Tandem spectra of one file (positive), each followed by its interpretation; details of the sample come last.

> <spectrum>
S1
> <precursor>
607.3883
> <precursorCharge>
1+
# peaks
> 439.202;24 "C26H32O4P+"
> 495.265;100 "C30H40O4P+"
> 551.328;26 "C34H48O4P+ (C4H8 lost)"
END
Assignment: C38H56O4P+; most likely C38H55O4P as [M+H]+. No structure assigned. Likely class: Organic phosphoric acids and derivatives. Confidence 0.88. tR 1274 s.
Possible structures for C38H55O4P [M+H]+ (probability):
- 0.16 CC(C)(C)c1ccc(OP(=O)(Oc2ccc(C(C)(C)C)cc2C(C)(C)C)Oc2ccc(C(C)(C)C)cc2C(C)(C)C)cc1 (in silico)
- 0.04 (2-tert-butylphenyl) bis(2,4-ditert-butylphenyl) phosphate, CC(C)(C)c1ccc(OP(=O)(Oc2ccccc2C(C)(C)C)Oc2ccc(C(C)(C)C)cc2C(C)(C)C)c(C(C)(C)C)c1
- 0.80 other

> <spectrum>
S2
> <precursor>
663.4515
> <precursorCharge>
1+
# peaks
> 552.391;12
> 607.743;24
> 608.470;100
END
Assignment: Composition C42H64O4P+; not identified further. A better scan would help confirm this. Much of the strong signal is not assigned to this ion. tR 1281 s.

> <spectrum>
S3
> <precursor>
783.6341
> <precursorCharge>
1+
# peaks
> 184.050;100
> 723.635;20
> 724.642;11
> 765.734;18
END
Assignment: Probably SM 40:3;O2, C45H87N2O6P, as [M+H]+. A better scan would help confirm this. Confidence 0.75. tR 1246 s.

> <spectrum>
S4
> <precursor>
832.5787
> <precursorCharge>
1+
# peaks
> 146.982;45 "C2H5NaO4P+"
> 341.305;9 "C21H41O3+"
> 489.237;5 "C25H39NaO6P+"
> 627.534;16 "C41H71O4+"
> 649.516;100
> 773.508;13 "C43H75NaO8P+ (C3H9N lost)"
END
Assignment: A weak lead: PC 38:4, C46H84NO8P, [M+Na]+. Confidence 0.50. tR 1243 s.

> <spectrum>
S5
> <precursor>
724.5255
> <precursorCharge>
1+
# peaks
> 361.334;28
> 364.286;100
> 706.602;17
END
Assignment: Tentative composition C41H75NO7P+. A better scan would help confirm this. tR 1221 s.

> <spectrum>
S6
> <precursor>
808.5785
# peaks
> 146.982;54 "C2H5NaO4P+"
> 184.073;7
> 603.533;29
> 625.515;100
> 749.508;63 "C41H75NaO8P+ (C3H9N lost)"
> 808.582;41 "precursor"
END
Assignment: Tentative composition C44H84NNaO8P+. Likely class: Glycerophospholipids. Confidence 0.64. tR 1263 s.

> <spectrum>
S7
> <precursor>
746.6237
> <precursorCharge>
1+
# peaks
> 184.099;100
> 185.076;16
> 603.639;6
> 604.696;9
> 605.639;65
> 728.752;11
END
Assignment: Tentative composition C42H86N2O6P+. What was isolated is the M+1 isotope of that ion. Confidence 0.55. tR 1280 s.

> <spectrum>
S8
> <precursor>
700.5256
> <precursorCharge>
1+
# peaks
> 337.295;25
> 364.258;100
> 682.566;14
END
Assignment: Tentative composition C39H75NO7P+. A better scan would help confirm this. tR 1234 s.

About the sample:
Mass spectrometer: LTQ Velos ETD
Method: LC-MS/MS lipidomics positive mode
Run type: pooled QC
Study: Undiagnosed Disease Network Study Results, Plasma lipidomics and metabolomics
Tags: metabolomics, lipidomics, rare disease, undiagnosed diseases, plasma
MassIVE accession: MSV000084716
